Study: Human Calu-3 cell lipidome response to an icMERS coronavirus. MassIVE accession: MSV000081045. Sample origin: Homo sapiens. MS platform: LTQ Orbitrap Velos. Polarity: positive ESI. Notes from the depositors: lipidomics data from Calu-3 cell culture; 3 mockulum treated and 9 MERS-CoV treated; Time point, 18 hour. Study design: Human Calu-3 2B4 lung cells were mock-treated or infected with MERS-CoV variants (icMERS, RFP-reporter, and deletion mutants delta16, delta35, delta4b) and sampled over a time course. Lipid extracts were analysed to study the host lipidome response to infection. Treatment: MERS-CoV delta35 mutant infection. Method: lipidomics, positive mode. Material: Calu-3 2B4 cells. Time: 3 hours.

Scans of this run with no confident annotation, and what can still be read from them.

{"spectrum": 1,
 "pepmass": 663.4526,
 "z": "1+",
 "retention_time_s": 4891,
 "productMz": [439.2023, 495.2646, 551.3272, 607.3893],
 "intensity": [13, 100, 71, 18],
 "assignment": ["C26H32O4P+", "C30H40O4P+", "C34H48O4P+", "C38H56O4P+ (C4H8 lost)"]}
-> [M+H]+ of C42H63O4P; best candidate, uncertain: Tris(2,4-di-tert-butylphenyl)phosphate, CC(C)(C)c1ccc(OP(=O)(Oc2ccc(C(C)(C)C)cc2C(C)(C)C)Oc2ccc(C(C)(C)C)cc2C(C)(C)C)c(C(C)(C)C)c1. Class: Organic phosphoric acids and derivatives. Estimated probability 0.54.
Structure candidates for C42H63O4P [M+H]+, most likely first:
- 54% Tris(2,4-di-tert-butylphenyl)phosphate, CC(C)(C)c1ccc(OP(=O)(Oc2ccc(C(C)(C)C)cc2C(C)(C)C)Oc2ccc(C(C)(C)C)cc2C(C)(C)C)c(C(C)(C)C)c1
- 4% tris(3,5-ditert-butylphenyl) phosphate, CC(C)(C)c1cc(OP(=O)(Oc2cc(C(C)(C)C)cc(C(C)(C)C)c2)Oc2cc(C(C)(C)C)cc(C(C)(C)C)c2)cc(C(C)(C)C)c1
- 42% other

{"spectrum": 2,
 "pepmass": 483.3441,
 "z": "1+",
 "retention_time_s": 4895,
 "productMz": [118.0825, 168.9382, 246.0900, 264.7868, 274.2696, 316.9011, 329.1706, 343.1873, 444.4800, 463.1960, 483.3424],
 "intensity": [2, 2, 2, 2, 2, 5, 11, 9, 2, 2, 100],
 "assignment": ["", "", "", "", "", "", "C18H26NaO4+", "C19H28NaO4+", "", "", "C29H48NaO4+ (precursor)"]}
-> Ion C29H48NaO4+, likely [M+Na]+ of C29H48O4; structure open. Class: Benzene and substituted derivatives. This ion alone may not settle the call. Estimated probability 0.70.

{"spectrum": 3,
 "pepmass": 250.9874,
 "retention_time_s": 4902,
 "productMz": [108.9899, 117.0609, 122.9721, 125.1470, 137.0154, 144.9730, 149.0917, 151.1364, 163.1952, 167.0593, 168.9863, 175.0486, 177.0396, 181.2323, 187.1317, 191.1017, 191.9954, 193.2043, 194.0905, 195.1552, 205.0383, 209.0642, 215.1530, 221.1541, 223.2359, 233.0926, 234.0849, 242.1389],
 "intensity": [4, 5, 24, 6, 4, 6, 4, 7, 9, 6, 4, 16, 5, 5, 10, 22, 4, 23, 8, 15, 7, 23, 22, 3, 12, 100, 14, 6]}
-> Likely inorganic or metal-containing ion. A better scan would help confirm this. Estimated probability 0.78.

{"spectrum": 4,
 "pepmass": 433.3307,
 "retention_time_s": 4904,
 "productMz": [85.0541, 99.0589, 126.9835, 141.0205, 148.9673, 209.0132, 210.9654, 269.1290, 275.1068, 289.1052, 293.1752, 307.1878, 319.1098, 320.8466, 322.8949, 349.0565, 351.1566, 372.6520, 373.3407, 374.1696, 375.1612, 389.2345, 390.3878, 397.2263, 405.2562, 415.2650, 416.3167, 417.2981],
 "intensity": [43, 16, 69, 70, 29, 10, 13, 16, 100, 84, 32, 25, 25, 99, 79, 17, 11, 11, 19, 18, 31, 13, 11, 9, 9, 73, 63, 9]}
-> Tentative composition C27H45O4+. A better scan would help confirm this. Some main peaks are unassigned, so the spectrum may be mixed.

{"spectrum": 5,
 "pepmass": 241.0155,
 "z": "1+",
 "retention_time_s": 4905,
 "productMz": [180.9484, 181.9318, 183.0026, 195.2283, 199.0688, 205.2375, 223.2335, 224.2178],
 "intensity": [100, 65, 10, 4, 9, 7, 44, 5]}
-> Likely inorganic or metal-containing ion. A better scan would help confirm this. Estimated probability 0.78.

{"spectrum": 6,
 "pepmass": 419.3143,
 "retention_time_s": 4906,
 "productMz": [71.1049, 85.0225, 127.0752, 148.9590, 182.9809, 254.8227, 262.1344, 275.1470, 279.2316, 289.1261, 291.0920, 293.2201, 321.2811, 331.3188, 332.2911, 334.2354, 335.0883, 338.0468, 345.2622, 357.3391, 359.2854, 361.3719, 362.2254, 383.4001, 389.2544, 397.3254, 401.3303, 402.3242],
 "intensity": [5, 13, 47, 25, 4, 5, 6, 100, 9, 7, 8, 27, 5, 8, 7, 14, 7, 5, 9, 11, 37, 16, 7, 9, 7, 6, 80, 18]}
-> Tentative composition C26H43O4+. Some main peaks are unassigned, so the spectrum may be mixed.

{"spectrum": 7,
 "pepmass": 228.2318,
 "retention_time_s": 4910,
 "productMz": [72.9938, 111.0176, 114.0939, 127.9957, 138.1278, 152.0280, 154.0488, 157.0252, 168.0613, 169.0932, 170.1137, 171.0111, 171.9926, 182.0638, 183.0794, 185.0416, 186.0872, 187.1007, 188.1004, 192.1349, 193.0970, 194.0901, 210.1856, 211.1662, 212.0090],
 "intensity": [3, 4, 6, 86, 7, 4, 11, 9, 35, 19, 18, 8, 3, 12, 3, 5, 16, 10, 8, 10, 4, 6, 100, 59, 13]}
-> Tentative composition C14H30NO+. A better scan would help confirm this. Some main peaks are unassigned, so the spectrum may be mixed.

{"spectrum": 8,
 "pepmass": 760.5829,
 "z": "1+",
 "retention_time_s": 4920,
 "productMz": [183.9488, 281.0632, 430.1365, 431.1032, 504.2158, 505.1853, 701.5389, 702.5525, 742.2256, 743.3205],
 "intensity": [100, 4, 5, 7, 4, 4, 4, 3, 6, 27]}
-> The ion is C42H83NO8P+. A better scan would help confirm this. Some main peaks are unassigned, so the spectrum may be mixed.

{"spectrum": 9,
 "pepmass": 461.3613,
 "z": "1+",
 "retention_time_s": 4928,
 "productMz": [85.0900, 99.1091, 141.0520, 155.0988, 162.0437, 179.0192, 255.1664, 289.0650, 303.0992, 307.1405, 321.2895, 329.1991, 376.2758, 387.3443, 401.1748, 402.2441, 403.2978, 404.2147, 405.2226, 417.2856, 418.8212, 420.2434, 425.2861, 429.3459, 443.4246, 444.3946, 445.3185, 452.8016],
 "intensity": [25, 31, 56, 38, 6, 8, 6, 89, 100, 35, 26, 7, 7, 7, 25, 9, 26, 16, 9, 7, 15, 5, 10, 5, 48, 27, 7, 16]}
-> Tentative composition C29H49O4+. A better scan would help confirm this. Some main peaks are unassigned, so the spectrum may be mixed.

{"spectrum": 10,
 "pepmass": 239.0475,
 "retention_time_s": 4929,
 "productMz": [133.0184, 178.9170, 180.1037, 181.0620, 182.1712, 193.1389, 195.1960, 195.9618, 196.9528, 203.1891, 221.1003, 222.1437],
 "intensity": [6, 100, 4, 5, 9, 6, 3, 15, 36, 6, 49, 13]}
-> Likely inorganic or metal-containing ion. A better scan would help confirm this. Estimated probability 0.78.

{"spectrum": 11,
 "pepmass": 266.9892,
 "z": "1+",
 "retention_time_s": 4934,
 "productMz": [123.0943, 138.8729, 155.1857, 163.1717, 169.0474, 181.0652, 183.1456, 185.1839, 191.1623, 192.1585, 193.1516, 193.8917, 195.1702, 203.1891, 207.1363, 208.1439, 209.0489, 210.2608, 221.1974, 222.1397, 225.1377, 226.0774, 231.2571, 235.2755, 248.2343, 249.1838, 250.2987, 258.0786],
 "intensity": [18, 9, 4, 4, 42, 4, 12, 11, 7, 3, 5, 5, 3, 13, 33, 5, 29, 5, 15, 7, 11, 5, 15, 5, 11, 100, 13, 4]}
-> Likely inorganic or metal-containing ion. A better scan would help confirm this. Estimated probability 0.78.

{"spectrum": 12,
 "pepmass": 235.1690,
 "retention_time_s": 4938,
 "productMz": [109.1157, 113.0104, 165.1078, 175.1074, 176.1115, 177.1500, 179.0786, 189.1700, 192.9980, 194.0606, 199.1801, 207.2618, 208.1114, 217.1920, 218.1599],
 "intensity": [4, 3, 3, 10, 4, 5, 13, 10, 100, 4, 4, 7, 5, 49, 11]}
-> Tentative composition C15H23O2+. A better scan would help confirm this. Some main peaks are unassigned, so the spectrum may be mixed.

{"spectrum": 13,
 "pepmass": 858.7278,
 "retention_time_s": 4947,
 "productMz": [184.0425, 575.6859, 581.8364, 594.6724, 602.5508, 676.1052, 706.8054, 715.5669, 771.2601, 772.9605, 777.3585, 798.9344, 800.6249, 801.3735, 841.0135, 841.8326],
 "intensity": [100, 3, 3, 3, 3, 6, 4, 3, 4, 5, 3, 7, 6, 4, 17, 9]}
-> The ion is C50H101NO7P+. Class: Glycerophospholipids. A better scan would help confirm this. Estimated probability 0.97.

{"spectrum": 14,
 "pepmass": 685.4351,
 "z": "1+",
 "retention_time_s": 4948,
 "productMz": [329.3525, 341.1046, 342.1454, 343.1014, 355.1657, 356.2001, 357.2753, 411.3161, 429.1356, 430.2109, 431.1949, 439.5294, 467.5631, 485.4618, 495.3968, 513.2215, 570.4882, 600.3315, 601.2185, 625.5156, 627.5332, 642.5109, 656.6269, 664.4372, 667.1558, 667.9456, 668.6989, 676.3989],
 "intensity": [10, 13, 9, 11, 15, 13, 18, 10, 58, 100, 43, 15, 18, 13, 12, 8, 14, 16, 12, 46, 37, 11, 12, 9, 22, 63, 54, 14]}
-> The ion is C42H63NaO4P+. This ion alone may not settle the call.

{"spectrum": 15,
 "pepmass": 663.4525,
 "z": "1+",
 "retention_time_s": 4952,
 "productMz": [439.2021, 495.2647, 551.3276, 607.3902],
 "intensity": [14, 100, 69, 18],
 "assignment": ["C26H32O4P+", "C30H40O4P+", "C34H48O4P+", "C38H56O4P+ (C4H8 lost)"]}
-> [M+H]+ of C42H63O4P; best candidate, uncertain: Tris(2,4-di-tert-butylphenyl)phosphate, CC(C)(C)c1ccc(OP(=O)(Oc2ccc(C(C)(C)C)cc2C(C)(C)C)Oc2ccc(C(C)(C)C)cc2C(C)(C)C)c(C(C)(C)C)c1. Estimated probability 0.54.
Structure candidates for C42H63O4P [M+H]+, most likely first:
- 54% Tris(2,4-di-tert-butylphenyl)phosphate, CC(C)(C)c1ccc(OP(=O)(Oc2ccc(C(C)(C)C)cc2C(C)(C)C)Oc2ccc(C(C)(C)C)cc2C(C)(C)C)c(C(C)(C)C)c1
- 4% tris(3,5-ditert-butylphenyl) phosphate, CC(C)(C)c1cc(OP(=O)(Oc2cc(C(C)(C)C)cc(C(C)(C)C)c2)Oc2cc(C(C)(C)C)cc(C(C)(C)C)c2)cc(C(C)(C)C)c1
- 42% other

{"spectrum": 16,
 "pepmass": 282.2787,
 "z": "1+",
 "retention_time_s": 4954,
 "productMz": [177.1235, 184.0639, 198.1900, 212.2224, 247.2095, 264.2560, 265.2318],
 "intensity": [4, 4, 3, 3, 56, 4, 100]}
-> Tentative composition C18H36NO+. Some main peaks are unassigned, so the spectrum may be mixed.

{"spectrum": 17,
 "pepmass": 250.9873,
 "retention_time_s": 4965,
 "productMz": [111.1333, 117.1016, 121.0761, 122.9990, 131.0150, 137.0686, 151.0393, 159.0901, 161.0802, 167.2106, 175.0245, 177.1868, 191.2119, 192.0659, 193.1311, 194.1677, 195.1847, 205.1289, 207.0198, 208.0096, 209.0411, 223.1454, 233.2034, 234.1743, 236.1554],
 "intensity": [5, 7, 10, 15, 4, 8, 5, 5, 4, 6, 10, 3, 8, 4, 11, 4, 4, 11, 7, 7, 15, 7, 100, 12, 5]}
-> Likely inorganic or metal-containing ion. A better scan would help confirm this. Estimated probability 0.78.

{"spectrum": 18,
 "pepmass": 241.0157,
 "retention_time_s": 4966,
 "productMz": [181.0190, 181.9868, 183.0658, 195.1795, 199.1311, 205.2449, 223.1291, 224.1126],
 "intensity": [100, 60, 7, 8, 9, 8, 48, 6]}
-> Likely inorganic or metal-containing ion. A better scan would help confirm this. Estimated probability 0.78.

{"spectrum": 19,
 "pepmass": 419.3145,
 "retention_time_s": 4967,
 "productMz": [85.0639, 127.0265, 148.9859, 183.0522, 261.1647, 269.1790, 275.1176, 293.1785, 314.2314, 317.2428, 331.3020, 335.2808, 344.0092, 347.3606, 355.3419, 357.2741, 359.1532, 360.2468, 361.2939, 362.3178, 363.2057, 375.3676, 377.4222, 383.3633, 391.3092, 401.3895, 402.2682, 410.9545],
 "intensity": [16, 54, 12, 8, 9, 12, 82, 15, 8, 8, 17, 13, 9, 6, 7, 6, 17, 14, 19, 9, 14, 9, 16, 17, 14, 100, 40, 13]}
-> Tentative composition C26H43O4+. Some main peaks are unassigned, so the spectrum may be mixed.
